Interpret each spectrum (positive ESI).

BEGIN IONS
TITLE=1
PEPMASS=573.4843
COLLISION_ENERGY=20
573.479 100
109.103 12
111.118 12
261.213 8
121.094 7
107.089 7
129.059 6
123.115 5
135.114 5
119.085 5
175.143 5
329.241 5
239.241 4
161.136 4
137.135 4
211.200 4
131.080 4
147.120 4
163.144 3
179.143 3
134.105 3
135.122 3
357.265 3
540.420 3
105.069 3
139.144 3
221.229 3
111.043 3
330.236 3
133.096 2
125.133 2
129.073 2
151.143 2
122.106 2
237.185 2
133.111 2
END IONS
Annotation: Small ions: 133.096 C5H13N2O2+, 131.080 C5H11N2O2+, 125.133 C9H17+, 111.118 C8H15+. Formula: undetermined. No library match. Retention time: 3.7 min.

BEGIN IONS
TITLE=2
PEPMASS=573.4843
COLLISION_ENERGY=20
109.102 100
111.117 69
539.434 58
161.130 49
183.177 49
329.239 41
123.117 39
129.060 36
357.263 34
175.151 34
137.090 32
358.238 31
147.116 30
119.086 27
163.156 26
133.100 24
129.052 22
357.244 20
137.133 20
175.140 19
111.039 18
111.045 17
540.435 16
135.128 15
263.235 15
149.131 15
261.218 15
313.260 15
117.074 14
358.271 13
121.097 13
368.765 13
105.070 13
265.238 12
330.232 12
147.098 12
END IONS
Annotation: Small ions: 163.156 C6H19N4O+, 137.133 C10H17+, 111.117 C8H15+, 109.102 C8H13+. Formula: undetermined. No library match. Retention time: 3.7 min.

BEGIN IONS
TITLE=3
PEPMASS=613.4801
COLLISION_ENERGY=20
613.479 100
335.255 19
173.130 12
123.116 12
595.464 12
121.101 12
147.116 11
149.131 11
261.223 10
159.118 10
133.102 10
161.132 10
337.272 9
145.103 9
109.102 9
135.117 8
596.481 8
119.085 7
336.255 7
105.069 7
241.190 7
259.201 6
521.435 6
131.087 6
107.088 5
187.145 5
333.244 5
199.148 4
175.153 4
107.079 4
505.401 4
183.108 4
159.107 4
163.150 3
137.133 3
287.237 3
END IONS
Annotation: Likely formula C39H64O5 ([M+H]+, ion C39H65O5+). Retention time: 3.8 min.
Peaks:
- 105.069 = C8H9+
- 109.102 = C8H13+
- 119.085 = C9H11+
- 121.101 = C9H13+
- 123.116 = C9H15+
- 133.102 = C10H13+
- 135.117 = C10H15+
- 137.133 = C10H17+
- 147.116 = C11H15+
- 149.131 = C11H17+
- 159.118 = C12H15+
- 161.132 = C12H17+
- 199.148 = C15H19+
- 261.223 = C18H29O+
- 287.237 = C20H31O+
- 333.244 = C21H33O3+
- 335.255 = C21H35O3+
- 337.272 = C21H37O3+
- 521.435 = C36H57O2+
- 613.479 = precursor

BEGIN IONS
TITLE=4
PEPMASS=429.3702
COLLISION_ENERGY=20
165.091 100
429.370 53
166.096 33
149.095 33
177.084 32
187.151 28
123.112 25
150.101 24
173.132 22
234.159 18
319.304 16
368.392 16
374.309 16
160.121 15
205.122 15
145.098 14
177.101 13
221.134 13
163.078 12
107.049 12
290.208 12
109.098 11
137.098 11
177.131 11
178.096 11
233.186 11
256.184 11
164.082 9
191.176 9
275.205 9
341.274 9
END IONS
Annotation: Tentative composition C29H49O2+. Much of the strong signal is not assigned to this ion. Retention time: 3.8 min.

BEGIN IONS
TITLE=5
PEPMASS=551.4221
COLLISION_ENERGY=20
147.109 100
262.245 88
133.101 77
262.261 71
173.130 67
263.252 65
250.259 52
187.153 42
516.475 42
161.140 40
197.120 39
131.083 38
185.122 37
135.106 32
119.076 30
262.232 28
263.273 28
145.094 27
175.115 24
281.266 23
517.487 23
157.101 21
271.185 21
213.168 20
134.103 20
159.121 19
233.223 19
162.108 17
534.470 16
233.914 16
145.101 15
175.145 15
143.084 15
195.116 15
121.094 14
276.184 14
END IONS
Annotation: Ion formula C40H55O+; adduct and structure open. A better scan would help confirm this. Much of the strong signal is not assigned to this ion. Retention time: 3.8 min.

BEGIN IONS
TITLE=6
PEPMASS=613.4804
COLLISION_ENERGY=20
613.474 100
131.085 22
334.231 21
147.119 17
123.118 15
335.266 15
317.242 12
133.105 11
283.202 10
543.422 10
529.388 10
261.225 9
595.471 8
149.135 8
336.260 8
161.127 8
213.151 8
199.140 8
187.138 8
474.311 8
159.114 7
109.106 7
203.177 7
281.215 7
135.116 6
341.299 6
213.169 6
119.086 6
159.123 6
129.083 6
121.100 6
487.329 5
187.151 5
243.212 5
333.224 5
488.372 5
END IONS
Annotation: Neutral losses: H2O to 595.471. Small ions: 123.118 C9H15+. Formula: undetermined. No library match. Retention time: 3.8 min.

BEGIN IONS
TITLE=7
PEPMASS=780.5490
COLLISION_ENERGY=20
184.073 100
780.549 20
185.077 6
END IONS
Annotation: Likely formula C44H78NO8P ([M+H]+, ion C44H79NO8P+). Class: Glycerophospholipids. Retention time: 3.9 min.
Peaks:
- 184.073 = C5H15NO4P+
- 780.549 = precursor

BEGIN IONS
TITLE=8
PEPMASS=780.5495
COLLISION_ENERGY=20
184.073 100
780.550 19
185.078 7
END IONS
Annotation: Probably PC 36:5, C44H78NO8P, as [M+H]+. A better scan would help confirm this. Retention time: 3.9 min.
Peaks:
- 184.073 = C5H15NO4P+
- 780.550 = precursor

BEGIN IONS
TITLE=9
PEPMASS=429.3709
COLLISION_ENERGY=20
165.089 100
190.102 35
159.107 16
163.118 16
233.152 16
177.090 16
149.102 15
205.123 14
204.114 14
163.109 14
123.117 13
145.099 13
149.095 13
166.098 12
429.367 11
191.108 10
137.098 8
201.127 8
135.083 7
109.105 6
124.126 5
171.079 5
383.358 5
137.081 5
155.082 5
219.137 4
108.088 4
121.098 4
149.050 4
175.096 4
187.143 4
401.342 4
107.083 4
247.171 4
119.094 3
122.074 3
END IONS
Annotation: Tentative composition C29H49O2+. Retention time: 3.9 min.
Peaks:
- 123.117 = C9H15+
- 137.098 = C9H13O+
- 149.095 = C10H13O+
- 165.089 = C10H13O2+
- 171.079 = C12H11O+
- 177.090 = C11H13O2+
- 201.127 = C14H17O+
- 205.123 = C13H17O2+
- 219.137 = C14H19O2+
- 233.152 = C15H21O2+

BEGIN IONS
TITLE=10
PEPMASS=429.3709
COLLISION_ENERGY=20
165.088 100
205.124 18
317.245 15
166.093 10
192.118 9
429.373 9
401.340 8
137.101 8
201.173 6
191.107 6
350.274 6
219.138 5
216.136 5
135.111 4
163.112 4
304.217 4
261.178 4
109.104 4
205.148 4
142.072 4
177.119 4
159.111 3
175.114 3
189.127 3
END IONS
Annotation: Ion formula C29H49O2+; adduct and structure open. A better scan would help confirm this. Much of the strong signal is not assigned to this ion. Retention time: 4.0 min.

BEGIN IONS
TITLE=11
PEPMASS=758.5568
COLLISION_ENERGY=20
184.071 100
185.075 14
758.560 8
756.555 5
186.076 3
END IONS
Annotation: Ion formula C42H81NO8P+; adduct and structure open. A better scan would help confirm this. Retention time: 4.0 min.

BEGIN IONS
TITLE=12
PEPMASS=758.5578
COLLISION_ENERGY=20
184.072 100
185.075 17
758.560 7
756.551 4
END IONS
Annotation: Likely formula C42H80NO8P ([M+H]+, ion C42H81NO8P+). Class: Glycerophospholipids. A better scan would help confirm this. Retention time: 4.0 min.
Peaks:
- 184.072 = C5H15NO4P+

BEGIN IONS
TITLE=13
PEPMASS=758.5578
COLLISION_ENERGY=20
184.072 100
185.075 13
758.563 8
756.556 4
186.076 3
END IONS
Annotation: Likely formula C42H80NO8P ([M+H]+, ion C42H81NO8P+). A better scan would help confirm this. Retention time: 4.0 min.
Peaks:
- 184.072 = C5H15NO4P+

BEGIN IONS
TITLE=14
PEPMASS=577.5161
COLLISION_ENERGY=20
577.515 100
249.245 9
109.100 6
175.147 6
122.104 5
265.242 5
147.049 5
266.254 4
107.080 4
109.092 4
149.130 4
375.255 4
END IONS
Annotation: Ion formula C37H69O4+; adduct and structure open. A better scan would help confirm this. Retention time: 4.1 min.

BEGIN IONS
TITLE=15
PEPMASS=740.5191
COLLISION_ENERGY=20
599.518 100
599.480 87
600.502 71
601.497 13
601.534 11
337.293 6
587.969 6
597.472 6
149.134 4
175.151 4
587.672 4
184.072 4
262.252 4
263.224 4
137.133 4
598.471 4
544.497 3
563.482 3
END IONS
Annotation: Tentative composition C41H75NO8P+. Class: Glycerophospholipids. Retention time: 4.1 min.
Peaks:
- 149.134 = C11H17+
- 599.480 = C35H68O5P+
- 599.518 = C36H72O4P+
- 600.502 = C38H66NO4+

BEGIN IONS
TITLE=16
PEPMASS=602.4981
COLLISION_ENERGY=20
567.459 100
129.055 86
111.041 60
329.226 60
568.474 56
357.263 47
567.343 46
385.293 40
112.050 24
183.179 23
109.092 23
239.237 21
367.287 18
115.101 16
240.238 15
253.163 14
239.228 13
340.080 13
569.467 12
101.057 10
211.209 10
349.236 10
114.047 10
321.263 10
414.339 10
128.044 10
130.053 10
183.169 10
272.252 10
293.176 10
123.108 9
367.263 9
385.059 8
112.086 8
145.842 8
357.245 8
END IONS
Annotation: Tentative composition C34H68NO7+. Retention time: 4.1 min.
Peaks:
- 129.055 = C6H9O3+
- 239.237 = C16H31O+
- 253.163 = C11H25O6+
- 293.176 = C17H25O4+
- 321.263 = C17H37O5+
- 357.263 = C20H37O5+
- 385.293 = C22H41O5+
- 567.459 = C34H63O6+
Structure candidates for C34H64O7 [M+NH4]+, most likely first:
- CCCCCCCCCCCCCC(=O)OC(CO)C1OCC(O)C1OC(=O)CCCCCCCCCCCCC 19%
- none of these 81%

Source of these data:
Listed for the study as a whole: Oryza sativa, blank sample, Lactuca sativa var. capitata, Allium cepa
Mass spectrometer: Waters Xevo G2 Q-Tof
Run details: organism: Fragaria x ananassa; tissue: calyx
Project: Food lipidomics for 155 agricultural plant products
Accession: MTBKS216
